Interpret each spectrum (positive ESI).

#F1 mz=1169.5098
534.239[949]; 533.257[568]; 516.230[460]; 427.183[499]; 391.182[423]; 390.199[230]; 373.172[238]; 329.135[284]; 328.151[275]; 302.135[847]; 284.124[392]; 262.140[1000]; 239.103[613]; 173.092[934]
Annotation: Low-mass fragments fit 173.092 C7H13N2O3+. No formula scored well. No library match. It comes off at 6.3 min.

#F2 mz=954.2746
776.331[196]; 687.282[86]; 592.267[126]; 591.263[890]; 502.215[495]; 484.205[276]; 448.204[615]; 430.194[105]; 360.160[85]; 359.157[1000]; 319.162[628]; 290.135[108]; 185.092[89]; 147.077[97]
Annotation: Low-mass fragments fit 147.077 C5H11N2O3+. No formula scored well. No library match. It comes off at 6.1 min.

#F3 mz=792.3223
792.323[1000] "precursor"; 774.312[244] "C41H45N5NaO9+"; 589.227[798] "C29H34N4NaO8+"; 571.217[285]; 526.232[278]; 519.186[169]; 475.220[213]; 358.102[211] "C15H17N3NaO6+"; 340.091[167] "C15H15N3NaO5+"; 323.137[186] "C17H20N2NaO3+"; 289.080[342] "C12H14N2NaO5+"; 272.126[175] "C14H19NNaO3+"; 243.075[217] "C11H12N2NaO3+"; 129.102[163] "C6H13N2O+"
Annotation: Ion formula probably C41H47N5NaO10+. This ion alone may not settle the call. It comes off at 5.7 min.

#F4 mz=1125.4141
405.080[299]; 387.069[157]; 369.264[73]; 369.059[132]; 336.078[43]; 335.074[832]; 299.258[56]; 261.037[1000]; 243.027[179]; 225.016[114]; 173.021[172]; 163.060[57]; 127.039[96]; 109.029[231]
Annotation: Low-mass fragments fit 127.039 C6H7O3+, 109.029 C6H5O2+. No formula scored well. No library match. It comes off at 6.2 min.

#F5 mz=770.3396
285.160[78] "C17H21N2O2+"; 273.160[134] "C16H21N2O2+"; 267.098[123] "C12H15N2O5+"; 228.139[214] "C15H18NO+"; 215.090[57]; 214.086[855] "C13H12NO2+"; 186.092[555] "C12H12NO+"; 186.055[63] "C11H8NO2+"; 162.092[80] "C10H12NO+"; 158.097[89] "C11H12N+"; 148.039[139] "C8H6NO2+"; 145.065[489] "C10H9O+"; 117.070[1000] "C9H9+"; 115.054[54] "C9H7+"
Annotation: Ion formula probably C41H48N5O10+. It comes off at 5.6 min.

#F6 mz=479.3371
219.139[1000] "C14H19O2+"; 201.128[320] "C14H17O+"; 193.123[248] "C12H17O2+"; 189.164[220] "C14H21+"; 175.112[222] "C12H15O+"; 173.133[463] "C13H17+"; 149.133[419] "C11H17+"; 147.117[248] "C11H15+"; 145.101[349] "C11H13+"; 123.117[202] "C9H15+"; 121.101[246] "C9H13+"; 119.086[236] "C9H11+"; 109.101[210] "C8H13+"; 107.086[201] "C8H11+"
Annotation: C28H47O6+; most likely C28H46O6 as [M+H]+. No structure assigned. It comes off at 5.9 min.

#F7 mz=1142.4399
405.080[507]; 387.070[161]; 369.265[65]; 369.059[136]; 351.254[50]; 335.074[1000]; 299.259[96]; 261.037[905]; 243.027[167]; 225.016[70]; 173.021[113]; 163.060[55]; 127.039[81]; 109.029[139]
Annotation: Low-mass fragments fit 163.060 C6H11O5+, 127.039 C6H7O3+, 109.029 C6H5O2+. No formula scored well. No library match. It comes off at 6.3 min.

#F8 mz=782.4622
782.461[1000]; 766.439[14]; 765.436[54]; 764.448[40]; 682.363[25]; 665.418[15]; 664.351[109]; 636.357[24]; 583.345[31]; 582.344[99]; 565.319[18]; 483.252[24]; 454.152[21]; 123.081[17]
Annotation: Precursor loses NH3 to 765.436. No formula scored well. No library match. It comes off at 6.3 min.

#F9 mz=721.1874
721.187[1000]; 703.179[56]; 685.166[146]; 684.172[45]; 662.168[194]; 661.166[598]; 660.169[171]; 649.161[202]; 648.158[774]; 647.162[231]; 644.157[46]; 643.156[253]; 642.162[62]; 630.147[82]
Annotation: Precursor loses 2 H2O to 685.166, C2H4O2 to 661.166. No formula scored well. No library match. It comes off at 6.0 min.

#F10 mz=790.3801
387.181[137] "C22H27O6+"; 267.123[108] "C14H19O5+"; 147.065[74] "C6H11O4+"; 129.055[30]; 121.065[292] "C8H9O+"; 106.073[31]; 105.070[1000] "C8H9+"
Annotation: C44H56NO12+; most likely C22H26O6 as [2M+NH4]+. No structure assigned. This ion alone may not settle the call. It comes off at 5.9 min.

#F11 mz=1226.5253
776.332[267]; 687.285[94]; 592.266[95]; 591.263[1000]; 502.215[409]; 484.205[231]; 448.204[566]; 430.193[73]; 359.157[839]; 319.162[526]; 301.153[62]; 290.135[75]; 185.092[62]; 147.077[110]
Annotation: Low-mass fragments fit 147.077 C5H11N2O3+. No formula scored well. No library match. It comes off at 6.3 min.

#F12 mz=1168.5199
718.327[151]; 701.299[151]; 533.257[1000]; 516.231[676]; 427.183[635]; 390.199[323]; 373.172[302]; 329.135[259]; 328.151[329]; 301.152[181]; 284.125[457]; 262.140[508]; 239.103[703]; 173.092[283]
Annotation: Low-mass fragments fit 173.092 C7H13N2O3+. No formula scored well. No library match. It comes off at 6.1 min.

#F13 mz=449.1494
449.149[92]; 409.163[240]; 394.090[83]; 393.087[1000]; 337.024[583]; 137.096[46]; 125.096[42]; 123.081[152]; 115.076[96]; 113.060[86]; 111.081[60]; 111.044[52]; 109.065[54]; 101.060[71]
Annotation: Precursor loses C4H8 to 393.087. Low-mass fragments fit 115.076 C6H11O2+, 113.060 C6H9O2+, 111.081 C7H11O+, 111.044 C6H7O2+, 109.065 C7H9O+, 101.060 C5H9O2+. Candidate ion formulas, none certain: C28H21N2O4+ (81% of fragment height). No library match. It comes off at 5.8 min.

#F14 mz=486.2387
310.131[46]; 228.139[119] "C15H18NO+"; 214.087[276] "C13H12NO2+"; 209.079[46]; 191.034[92] "C10H7O4+"; 186.092[422] "C12H12NO+"; 186.055[69] "C11H8NO2+"; 158.097[88] "C11H12N+"; 148.039[292] "C8H6NO2+"; 146.073[53]; 145.065[585] "C10H9O+"; 118.073[67]; 117.070[1000] "C9H9+"; 108.045[82] "C6H6NO+"
Annotation: C29H32N3O4+; most likely C29H31N3O4 as [M+H]+. No structure assigned. It comes off at 5.6 min.

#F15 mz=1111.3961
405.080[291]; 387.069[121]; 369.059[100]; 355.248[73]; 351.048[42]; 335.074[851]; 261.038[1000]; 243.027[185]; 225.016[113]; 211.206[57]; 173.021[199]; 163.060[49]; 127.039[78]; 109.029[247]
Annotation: Low-mass fragments fit 127.039 C6H7O3+, 109.029 C6H5O2+. No formula scored well. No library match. It comes off at 5.9 min.

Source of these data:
Organism: Streptomyces sp.
Acquired on: Q Exactive
Study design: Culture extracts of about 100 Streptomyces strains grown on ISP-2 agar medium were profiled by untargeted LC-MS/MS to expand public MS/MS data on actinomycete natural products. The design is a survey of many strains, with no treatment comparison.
This injection: time: 14 days; material: culture extract; extract: methanol; method: C18 reversed phase, positive mode DDA, Q Exactive; medium: ISP-2 agar
Title: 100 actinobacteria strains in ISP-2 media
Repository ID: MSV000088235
